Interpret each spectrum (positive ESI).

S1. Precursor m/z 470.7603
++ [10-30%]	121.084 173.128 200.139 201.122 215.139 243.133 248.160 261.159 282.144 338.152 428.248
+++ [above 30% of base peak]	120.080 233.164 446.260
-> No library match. Formula: undetermined. Low-mass fragments fit 120.080 C8H10N+. Often a marker: 120.080 (phenylalanine immonium); isomers are possible. RT 229 s.

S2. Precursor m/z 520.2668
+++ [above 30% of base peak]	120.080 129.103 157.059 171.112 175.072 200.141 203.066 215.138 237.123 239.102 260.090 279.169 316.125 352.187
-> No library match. Formula: undetermined. Low-mass fragments fit 129.103 C6H13N2O+, 120.080 C8H10N+. Often a marker: 120.080 (phenylalanine immonium); isomers are possible. RT 229 s.

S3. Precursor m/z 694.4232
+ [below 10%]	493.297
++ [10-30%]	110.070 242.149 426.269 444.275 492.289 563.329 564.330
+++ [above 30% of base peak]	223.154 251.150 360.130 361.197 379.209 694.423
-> Likely formula C32H55N9O8 ([M+H]+, ion C32H56N9O8+). Estimated probability 0.88. RT 229 s.
Peak formulas, by exact mass: 694.423 precursor | 493.297 C20H41N6O8+ | 426.269 C20H36N5O5+ | 251.150 C12H19N4O2+ | 242.149 C11H20N3O3+ | 110.070 C5H8N3+

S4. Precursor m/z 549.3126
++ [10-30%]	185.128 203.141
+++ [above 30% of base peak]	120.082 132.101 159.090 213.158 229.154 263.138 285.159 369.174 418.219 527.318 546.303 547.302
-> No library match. Formula: undetermined. RT 230 s.

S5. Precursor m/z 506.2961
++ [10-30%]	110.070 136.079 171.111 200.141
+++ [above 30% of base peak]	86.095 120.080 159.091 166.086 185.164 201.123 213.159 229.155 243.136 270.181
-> Best ion formula, uncertain: C25H40N5O6+. This spectrum alone may not be enough to confirm it. Estimated probability 0.71. RT 230 s.
Peak formulas, by exact mass: 270.181 C13H24N3O3+ | 243.136 C14H17N3O+• | 213.159 C11H21N2O2+ | 201.123 C9H17N2O3+ | 185.164 C10H21N2O+ | 166.086 C9H12NO2+ | 159.091 C10H11N2+ | 120.080 C8H10N+ | 110.070 C5H8N3+

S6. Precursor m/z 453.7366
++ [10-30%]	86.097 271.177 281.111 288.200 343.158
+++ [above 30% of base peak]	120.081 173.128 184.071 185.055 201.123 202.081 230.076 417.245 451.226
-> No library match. Formula: undetermined. Low-mass fragments fit 173.128 C8H17N2O2+, 120.081 C8H10N+, 86.097 C5H12N+. Often a marker: 120.081 (phenylalanine immonium); isomers are possible. RT 230 s.

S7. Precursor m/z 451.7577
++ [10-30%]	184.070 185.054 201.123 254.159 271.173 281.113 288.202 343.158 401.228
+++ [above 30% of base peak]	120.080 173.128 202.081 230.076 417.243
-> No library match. Formula: undetermined. Low-mass fragments fit 120.080 C8H10N+. Often a marker: 120.080 (phenylalanine immonium); isomers are possible. RT 232 s.

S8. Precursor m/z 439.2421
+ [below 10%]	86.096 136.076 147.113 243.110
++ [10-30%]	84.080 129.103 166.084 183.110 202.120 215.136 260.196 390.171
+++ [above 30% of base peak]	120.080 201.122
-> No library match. Formula: undetermined. Low-mass fragments fit 120.080 C8H10N+, 86.096 C5H12N+, 84.080 C5H10N+. Often a marker: 120.080 (phenylalanine immonium); isomers are possible. RT 232 s.

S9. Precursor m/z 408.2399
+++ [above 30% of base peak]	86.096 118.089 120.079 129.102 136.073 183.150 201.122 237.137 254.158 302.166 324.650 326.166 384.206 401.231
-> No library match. Formula: undetermined. Low-mass fragments fit 86.096 C5H12N+. Often a marker: 86.096 (leucine or isoleucine immonium); isomers are possible. RT 232 s.

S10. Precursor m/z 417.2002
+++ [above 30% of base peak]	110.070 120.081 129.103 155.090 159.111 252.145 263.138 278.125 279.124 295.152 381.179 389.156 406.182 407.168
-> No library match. Formula: undetermined. Precursor loses 2 H2O to 381.179. Low-mass fragments fit 120.081 C8H10N+, 110.070 C5H8N3+. Often a marker: 120.081 (phenylalanine immonium), 110.070 (histidine immonium); isomers are possible. RT 234 s.

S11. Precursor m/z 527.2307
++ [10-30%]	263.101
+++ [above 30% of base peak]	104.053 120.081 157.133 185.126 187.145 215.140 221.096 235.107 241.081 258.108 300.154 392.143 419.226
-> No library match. Formula: undetermined. RT 235 s.

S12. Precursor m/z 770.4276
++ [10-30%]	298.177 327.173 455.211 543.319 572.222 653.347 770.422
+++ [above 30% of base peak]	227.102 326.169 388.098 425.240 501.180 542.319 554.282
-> Likely formula C35H59N7O12 ([M+H]+, ion C35H60N7O12+). Estimated probability 0.87. RT 235 s.
Peak formulas, by exact mass: 770.422 precursor | 653.347 C30H49N6O10+ (loss of C5H11NO2) | 554.282 C25H40N5O9+ | 501.180 C20H29N4O11+ | 227.102 C10H15N2O4+

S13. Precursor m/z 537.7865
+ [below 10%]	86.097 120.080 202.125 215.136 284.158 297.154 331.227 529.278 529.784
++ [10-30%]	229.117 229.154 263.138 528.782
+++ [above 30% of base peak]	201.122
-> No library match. Formula: undetermined. Low-mass fragments fit 120.080 C8H10N+, 86.097 C5H12N+. RT 238 s.

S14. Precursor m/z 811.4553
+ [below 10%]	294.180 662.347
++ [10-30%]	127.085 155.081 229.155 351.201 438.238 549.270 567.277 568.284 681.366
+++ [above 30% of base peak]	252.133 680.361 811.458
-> Best ion formula, uncertain: C37H63N8O12+. Estimated probability 0.59. RT 238 s.
Peak formulas, by exact mass: 811.458 precursor | 662.347 C31H48N7O9+ (loss of C6H15NO3) | 568.284 C27H42N3O10+ | 549.270 C29H41O10+ | 294.180 C15H24N3O3+ | 252.133 C12H18N3O3+ | 155.081 C7H11N2O2+

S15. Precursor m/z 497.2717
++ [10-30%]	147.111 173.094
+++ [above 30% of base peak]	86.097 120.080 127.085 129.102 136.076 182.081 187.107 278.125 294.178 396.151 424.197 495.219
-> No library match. Formula: undetermined. Low-mass fragments fit 136.076 C8H10NO+, 120.080 C8H10N+, 86.097 C5H12N+. Often a marker: 136.076 (tyrosine immonium), 120.080 (phenylalanine immonium), 86.097 (leucine or isoleucine immonium); isomers are possible. RT 241 s.

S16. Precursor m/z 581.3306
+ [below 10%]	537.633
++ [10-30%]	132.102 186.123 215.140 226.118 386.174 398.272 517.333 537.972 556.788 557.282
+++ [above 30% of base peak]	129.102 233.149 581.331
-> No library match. Formula: undetermined. Low-mass fragments fit 132.102 C6H14NO2+, 129.102 C6H13N2O+. RT 242 s.

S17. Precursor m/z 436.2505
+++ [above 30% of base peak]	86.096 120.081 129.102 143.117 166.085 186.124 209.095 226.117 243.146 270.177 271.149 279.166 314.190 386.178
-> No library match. Formula: undetermined. Low-mass fragments fit 120.081 C8H10N+, 86.096 C5H12N+. Often a marker: 120.081 (phenylalanine immonium), 86.096 (leucine or isoleucine immonium); isomers are possible. RT 242 s.

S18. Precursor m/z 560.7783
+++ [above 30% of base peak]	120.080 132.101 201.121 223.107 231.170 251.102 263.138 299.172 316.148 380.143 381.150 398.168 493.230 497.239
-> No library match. Formula: undetermined. Low-mass fragments fit 120.080 C8H10N+. Often a marker: 120.080 (phenylalanine immonium); isomers are possible. RT 243 s.

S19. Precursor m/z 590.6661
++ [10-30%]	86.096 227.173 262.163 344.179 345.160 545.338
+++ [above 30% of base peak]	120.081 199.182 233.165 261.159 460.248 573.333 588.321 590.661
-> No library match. Formula: undetermined. Low-mass fragments fit 120.081 C8H10N+, 86.096 C5H12N+. Often a marker: 120.081 (phenylalanine immonium), 86.096 (leucine or isoleucine immonium); isomers are possible. RT 244 s.

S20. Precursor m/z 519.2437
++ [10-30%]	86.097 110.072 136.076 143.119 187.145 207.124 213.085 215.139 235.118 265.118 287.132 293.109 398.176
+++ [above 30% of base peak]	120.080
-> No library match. Formula: undetermined. Low-mass fragments fit 136.076 C8H10NO+, 120.080 C8H10N+. Often a marker: 136.076 (tyrosine immonium), 120.080 (phenylalanine immonium); isomers are possible. RT 246 s.

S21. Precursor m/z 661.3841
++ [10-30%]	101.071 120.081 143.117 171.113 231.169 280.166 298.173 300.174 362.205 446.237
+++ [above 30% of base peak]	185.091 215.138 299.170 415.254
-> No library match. Formula: undetermined. Low-mass fragments fit 120.081 C8H10N+, 101.071 C4H9N2O+. Often a marker: 120.081 (phenylalanine immonium); isomers are possible. RT 246 s.

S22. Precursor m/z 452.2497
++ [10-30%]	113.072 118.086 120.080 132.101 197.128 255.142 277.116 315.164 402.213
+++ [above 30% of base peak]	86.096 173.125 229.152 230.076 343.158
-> Best ion formula, uncertain: C20H38NO10+. This spectrum alone may not be enough to confirm it. RT 246 s.

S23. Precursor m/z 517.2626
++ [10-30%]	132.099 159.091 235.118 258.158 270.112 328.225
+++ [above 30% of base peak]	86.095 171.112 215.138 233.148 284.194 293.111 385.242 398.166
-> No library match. Formula: undetermined. Low-mass fragments fit 171.112 C8H15N2O2+, 159.091 C10H11N2+, 86.095 C5H12N+. Often a marker: 159.091 (tryptophan immonium), 86.095 (leucine or isoleucine immonium); isomers are possible. RT 247 s.

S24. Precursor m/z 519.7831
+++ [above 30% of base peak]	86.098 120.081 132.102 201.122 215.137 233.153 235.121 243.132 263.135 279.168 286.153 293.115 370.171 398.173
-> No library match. Formula: undetermined. Low-mass fragments fit 132.102 C6H14NO2+, 120.081 C8H10N+. Often a marker: 120.081 (phenylalanine immonium); isomers are possible. RT 248 s.

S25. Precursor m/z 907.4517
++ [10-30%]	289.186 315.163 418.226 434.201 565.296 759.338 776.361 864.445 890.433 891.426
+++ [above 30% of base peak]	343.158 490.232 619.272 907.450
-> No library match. Formula: undetermined. Precursor loses HNCO to 864.445. RT 248 s.

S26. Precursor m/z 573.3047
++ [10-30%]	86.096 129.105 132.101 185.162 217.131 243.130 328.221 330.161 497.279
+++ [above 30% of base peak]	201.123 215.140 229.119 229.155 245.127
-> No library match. Formula: undetermined. Low-mass fragments fit 86.096 C5H12N+. Often a marker: 86.096 (leucine or isoleucine immonium); isomers are possible. RT 249 s.

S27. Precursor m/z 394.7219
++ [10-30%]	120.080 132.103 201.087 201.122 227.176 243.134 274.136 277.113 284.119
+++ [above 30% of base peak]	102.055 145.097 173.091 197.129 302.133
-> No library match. Formula: undetermined. Low-mass fragments fit 173.091 C7H13N2O3+, 145.097 C6H13N2O2+, 120.080 C8H10N+, 102.055 C4H8NO2+. Often a marker: 120.080 (phenylalanine immonium); isomers are possible. RT 250 s.

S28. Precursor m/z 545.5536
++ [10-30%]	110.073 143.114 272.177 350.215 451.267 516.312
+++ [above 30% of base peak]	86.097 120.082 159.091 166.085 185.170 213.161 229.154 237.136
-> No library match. Formula: undetermined. Low-mass fragments fit 159.091 C10H11N2+. Often a marker: 159.091 (tryptophan immonium); isomers are possible. RT 252 s.

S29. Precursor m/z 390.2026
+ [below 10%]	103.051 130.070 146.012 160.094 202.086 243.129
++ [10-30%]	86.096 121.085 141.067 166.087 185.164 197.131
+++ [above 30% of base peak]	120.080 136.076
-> Best ion formula, uncertain: C20H28N3O5+. This scan alone may not settle the call. Estimated probability 0.72. RT 253 s.
Peak formulas, by exact mass: 202.086 C12H12NO2+ (loss of C8H16N2O3) | 185.164 C10H21N2O+ | 136.076 C8H10NO+ | 120.080 C8H10N+ | 86.096 C5H12N+

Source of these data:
Species: Homo sapiens
MS platform: maXis
Study design: Longitudinal sputum samples from six adults with cystic fibrosis were collected over about a year through stable periods, exacerbations and antibiotic treatment. The study examines how the microbiome and metabolome change over time and across disease states.
Preparation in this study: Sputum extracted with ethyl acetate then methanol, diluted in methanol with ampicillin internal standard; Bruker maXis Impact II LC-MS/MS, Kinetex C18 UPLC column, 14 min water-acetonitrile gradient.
Extract: ethyl acetate and methanol
Method: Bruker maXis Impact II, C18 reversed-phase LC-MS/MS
Clinical group: cystic fibrosis
Material: sputum
Dataset: Longitudinal CF Sputum Samples
